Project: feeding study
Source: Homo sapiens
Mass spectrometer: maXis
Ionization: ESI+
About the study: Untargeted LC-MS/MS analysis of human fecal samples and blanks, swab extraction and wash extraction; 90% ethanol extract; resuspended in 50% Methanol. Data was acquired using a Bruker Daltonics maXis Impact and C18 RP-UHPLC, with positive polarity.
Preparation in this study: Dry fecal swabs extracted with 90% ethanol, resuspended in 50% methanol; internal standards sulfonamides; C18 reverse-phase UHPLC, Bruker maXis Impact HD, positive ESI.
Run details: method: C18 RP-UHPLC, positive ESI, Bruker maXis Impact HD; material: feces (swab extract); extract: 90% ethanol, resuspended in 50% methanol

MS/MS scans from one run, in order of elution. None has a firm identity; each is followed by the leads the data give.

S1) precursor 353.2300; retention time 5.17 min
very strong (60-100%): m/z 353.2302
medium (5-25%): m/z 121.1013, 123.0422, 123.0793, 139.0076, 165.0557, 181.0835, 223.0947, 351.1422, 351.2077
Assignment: Tentative composition C20H33O5+. This scan alone may not settle the call.

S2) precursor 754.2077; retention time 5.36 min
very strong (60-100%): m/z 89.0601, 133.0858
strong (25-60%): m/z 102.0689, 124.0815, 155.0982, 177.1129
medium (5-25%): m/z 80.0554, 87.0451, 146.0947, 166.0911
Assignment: Small ions: 89.0601 C4H9O2+, 87.0451 C4H7O2+. Possible markers: 89.0601 (polyethylene glycol unit). No formula scored well. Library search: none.

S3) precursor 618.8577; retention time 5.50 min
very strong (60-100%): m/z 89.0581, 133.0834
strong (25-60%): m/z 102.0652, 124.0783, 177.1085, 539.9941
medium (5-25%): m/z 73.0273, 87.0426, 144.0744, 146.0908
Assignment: Small ions: 146.0908 C5H12N3O2+, 89.0581 C4H9O2+, 87.0426 C4H7O2+, 73.0273 C3H5O2+. Possible markers: 89.0581 (polyethylene glycol unit). No formula scored well. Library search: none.

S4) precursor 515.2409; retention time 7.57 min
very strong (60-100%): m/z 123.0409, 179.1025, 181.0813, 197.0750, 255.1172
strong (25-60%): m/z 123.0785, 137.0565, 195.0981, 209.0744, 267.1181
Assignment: Tentative composition C21H35N6O9+. The call may need more than this one scan. Estimated probability 0.58.

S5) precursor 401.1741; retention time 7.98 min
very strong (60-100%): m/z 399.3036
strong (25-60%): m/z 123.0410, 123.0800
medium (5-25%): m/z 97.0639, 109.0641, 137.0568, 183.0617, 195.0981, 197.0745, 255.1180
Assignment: No formula scored well. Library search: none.

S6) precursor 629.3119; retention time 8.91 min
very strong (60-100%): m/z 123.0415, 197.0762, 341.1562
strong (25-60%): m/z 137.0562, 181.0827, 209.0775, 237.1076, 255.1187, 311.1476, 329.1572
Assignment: No formula scored well. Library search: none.

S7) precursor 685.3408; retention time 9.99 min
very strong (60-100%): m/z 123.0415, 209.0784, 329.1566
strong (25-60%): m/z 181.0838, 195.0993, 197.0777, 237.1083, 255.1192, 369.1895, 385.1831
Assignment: Candidate ion formulas, none certain: C32H54NaO14+ 0.10. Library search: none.

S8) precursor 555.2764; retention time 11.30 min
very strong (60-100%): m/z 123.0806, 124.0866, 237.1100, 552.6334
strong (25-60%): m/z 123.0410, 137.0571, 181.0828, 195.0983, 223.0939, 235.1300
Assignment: No formula scored well. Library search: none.

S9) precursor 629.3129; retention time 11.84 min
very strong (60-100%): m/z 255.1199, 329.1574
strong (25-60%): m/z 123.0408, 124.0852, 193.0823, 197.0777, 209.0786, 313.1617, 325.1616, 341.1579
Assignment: Candidate ion formulas, none certain: C29H50NaO13+ 0.10. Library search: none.

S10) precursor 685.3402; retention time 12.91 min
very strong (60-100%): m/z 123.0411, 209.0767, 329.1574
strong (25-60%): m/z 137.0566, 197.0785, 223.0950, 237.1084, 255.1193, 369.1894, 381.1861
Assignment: Candidate ion formulas, none certain: C32H54NaO14+ 0.11. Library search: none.
